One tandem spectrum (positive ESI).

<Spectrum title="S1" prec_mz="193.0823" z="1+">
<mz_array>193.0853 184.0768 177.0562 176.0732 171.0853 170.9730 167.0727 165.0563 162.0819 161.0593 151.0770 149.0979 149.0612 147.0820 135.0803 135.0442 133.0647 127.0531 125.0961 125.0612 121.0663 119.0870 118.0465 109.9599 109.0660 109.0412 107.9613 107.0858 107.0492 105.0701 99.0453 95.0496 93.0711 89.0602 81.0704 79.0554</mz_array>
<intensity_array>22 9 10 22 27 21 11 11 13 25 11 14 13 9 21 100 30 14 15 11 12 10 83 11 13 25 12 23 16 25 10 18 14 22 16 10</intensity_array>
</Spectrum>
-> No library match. No confident formula. Fragments with one fitting formula: 107.0858 C8H11+, 95.0496 C6H7O+, 89.0602 C4H9O2+, 81.0704 C6H9+. Commonly read as 89.0602 (polyethylene glycol unit), though other structures fit. Retention time: 0.9 min.

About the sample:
Study organism: Bike
MS platform: Q Exactive
Preparation in this study: Surfaces swabbed with prewashed 50% ethanol swabs; data-dependent MS/MS on a Q Exactive.
Study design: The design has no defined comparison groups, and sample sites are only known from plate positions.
Setting: bike and helmet surfaces
Extract: 50% ethanol swab
Material: swab of bike, helmet or lock surface
Dataset: Wide MS Course Human Habitat Group 1
